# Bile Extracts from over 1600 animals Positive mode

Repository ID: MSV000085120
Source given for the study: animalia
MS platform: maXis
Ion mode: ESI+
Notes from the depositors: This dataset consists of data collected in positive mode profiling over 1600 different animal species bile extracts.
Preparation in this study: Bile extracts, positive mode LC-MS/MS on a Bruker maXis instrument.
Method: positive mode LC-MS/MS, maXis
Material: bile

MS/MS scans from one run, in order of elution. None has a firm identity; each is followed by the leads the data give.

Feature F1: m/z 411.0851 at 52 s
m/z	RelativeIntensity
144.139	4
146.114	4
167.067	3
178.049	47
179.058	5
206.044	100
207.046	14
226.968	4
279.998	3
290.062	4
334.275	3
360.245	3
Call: Ion formula probably C20H15N2O8+. This ion alone may not settle the call.
Annotated peaks: 178.049 C9H8NO3+ | 206.044 C10H8NO4+

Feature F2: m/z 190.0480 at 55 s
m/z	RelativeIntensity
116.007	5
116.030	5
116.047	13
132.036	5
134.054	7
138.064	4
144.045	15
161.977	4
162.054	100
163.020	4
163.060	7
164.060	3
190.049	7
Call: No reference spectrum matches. Tentative formulas, best first: C10H8NO3+, score 0.82. Top candidate: [M+H]+ of C10H7NO3. Under C10H8NO3+: peaks explained: 162.054 C9H8NO2+, 144.045 C9H6NO+. Mass differences fit CO to 162.054, C2H2O3 to 116.047.

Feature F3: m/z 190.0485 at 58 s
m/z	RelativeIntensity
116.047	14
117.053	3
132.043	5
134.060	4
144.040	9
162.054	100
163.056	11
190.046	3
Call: [M+H]+ of C10H7NO3, probably Kynurenic acid, O=C(O)c1cc(=O)c2ccccc2[nH]1. Class: Quinolines and derivatives.
Chance of each structure for C10H7NO3 [M+H]+: Kynurenic acid, O=C(O)c1cc(=O)c2ccccc2[nH]1: 79% | 8-hydroxy-2-quinolinecarboxylic acid, O=C(O)c1ccc2cccc(O)c2n1: 5% | something else: 16%
Annotated peaks: 132.043 C8H6NO+ (loss of C2H2O2) | 134.060 C8H8NO+ (loss of C2O2) | 162.054 C9H8NO2+ (loss of CO)

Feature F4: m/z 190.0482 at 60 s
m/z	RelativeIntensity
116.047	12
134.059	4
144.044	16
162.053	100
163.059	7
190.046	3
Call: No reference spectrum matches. Formula: undetermined. Mass differences fit CO to 162.053, CH2O2 to 144.044, C2H2O3 to 116.047.

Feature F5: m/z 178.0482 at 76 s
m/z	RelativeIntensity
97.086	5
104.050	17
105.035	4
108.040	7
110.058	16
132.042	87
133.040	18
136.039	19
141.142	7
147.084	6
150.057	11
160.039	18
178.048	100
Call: C9H8NO3+; most likely C9H7NO3 as [M+H]+. No structure assigned.

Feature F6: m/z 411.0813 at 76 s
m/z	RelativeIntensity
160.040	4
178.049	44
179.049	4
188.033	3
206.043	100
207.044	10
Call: Tentatively xanthurenic acid, O=C(O)c1cc(O)c2cccc(O)c2n1 (C10H7NO4, [2M+H]+). This ion alone may not settle the call.
Annotated peaks: 178.049 C9H8NO3+ | 206.043 C10H8NO4+

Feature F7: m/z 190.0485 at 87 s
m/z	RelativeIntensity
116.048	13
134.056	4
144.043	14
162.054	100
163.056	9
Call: [M+H]+ of C10H7NO3, probably Kynurenic acid, O=C(O)c1cc(=O)c2ccccc2[nH]1. Class: Quinolines and derivatives.
Chance of each structure for C10H7NO3 [M+H]+: Kynurenic acid, O=C(O)c1cc(=O)c2ccccc2[nH]1: 80% | 8-hydroxy-2-quinolinecarboxylic acid, O=C(O)c1ccc2cccc(O)c2n1: 5% | something else: 15%
Annotated peaks: 116.048 C8H6N+ (loss of C2H2O3) | 144.043 C9H6NO+ (loss of CH2O2) | 162.054 C9H8NO2+ (loss of CO)

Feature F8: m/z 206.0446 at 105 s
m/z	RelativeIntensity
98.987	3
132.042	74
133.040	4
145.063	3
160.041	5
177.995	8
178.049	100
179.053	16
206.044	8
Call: Tentatively xanthurenic acid, O=C(O)c1cc(O)c2cccc(O)c2n1 (C10H7NO4, [M+H]+). Class: Quinolines and derivatives.
Chance of each structure for C10H7NO4 [M+H]+: xanthurenic acid, O=C(O)c1cc(O)c2cccc(O)c2n1: 64% | 6-hydroxykynurenic acid, O=C(O)c1cc(=O)c2cc(O)ccc2[nH]1: 4% | something else: 32%
Annotated peaks: 178.049 C9H8NO3+ (loss of CO) | 206.044 C10H8NO4+ (precursor)

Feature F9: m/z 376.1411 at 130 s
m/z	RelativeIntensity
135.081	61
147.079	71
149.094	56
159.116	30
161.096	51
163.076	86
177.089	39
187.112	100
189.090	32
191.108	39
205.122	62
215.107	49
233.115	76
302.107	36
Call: C16H26NO7S+; most likely C16H25NO7S as [M+H]+. No structure assigned.
Annotated peaks: 135.081 C9H11O+ | 159.116 C12H15+ | 161.096 C11H13O+ | 163.076 C10H11O2+ | 177.089 C11H13O2+ | 187.112 C13H15O+ | 189.090 C12H13O2+ | 205.122 C13H17O2+ | 215.107 C14H15O2+ | 233.115 C14H17O3+ | 302.107 C13H20NO5S+ (loss of C3H6O2)

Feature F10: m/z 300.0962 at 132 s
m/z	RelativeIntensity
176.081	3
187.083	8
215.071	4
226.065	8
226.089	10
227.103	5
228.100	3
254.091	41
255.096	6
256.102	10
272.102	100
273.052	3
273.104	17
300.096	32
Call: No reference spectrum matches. Formula: undetermined. Mass differences fit CO to 272.102, CH2O2 to 254.091.

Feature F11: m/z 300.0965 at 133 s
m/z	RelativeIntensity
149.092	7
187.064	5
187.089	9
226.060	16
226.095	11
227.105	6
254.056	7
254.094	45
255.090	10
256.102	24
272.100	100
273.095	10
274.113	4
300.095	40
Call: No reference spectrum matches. Tentative formulas, best first: C15H14N3O4+, score 0.83. Top candidate: [M+H]+ of C15H13N3O4. Under C15H14N3O4+: fragment formulas: 272.100 C14H14N3O3+, 254.094 C14H12N3O2+, 254.056 C13H8N3O3+, 226.060 C12H8N3O2+. Mass differences fit CO to 272.100, C2H2O3 to 226.095.

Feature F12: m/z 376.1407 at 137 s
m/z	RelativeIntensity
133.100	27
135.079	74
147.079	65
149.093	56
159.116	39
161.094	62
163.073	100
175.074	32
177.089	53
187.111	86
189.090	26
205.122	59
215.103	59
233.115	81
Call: Ion formula probably C16H26NO7S+.
Annotated peaks: 133.100 C10H13+ | 135.079 C9H11O+ | 147.079 C10H11O+ | 159.116 C12H15+ | 161.094 C11H13O+ | 175.074 C11H11O2+ | 177.089 C11H13O2+ | 187.111 C13H15O+ | 189.090 C12H13O2+ | 205.122 C13H17O2+ | 233.115 C14H17O3+

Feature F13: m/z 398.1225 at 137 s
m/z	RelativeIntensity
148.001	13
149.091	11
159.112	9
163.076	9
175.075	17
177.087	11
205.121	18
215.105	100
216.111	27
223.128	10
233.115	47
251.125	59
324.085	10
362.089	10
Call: C16H25NNaO7S+; most likely C16H25NO7S as [M+Na]+. No structure assigned. This ion alone may not settle the call.
Annotated peaks: 148.001 C5H3NNaO3+ | 163.076 C10H11O2+ | 175.075 C11H11O2+ | 177.087 C9H14NaO2+ | 223.128 C11H20NaO3+ | 251.125 C12H20NaO4+ | 324.085 C13H19NNaO5S+ (loss of C3H6O2)

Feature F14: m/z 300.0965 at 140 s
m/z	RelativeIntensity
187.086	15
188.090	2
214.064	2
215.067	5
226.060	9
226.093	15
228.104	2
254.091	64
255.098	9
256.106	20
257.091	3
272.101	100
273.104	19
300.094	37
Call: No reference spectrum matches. Formula: undetermined. Mass differences fit CO to 272.101, CO2 to 256.106, CH2O2 to 254.091.

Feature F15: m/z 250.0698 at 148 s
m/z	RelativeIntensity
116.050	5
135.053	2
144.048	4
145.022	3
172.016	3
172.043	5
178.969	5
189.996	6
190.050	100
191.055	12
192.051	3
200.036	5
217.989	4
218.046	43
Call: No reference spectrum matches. Tentative formulas, best first: C12H12NO5+, score 0.89. Top candidate: [M+H]+ of C12H11NO5. Under C12H12NO5+: fragments: 218.046 C11H8NO4+, 190.050 C10H8NO3+, 116.050 C8H6N+. Mass differences fit C2H4O2 to 190.050.
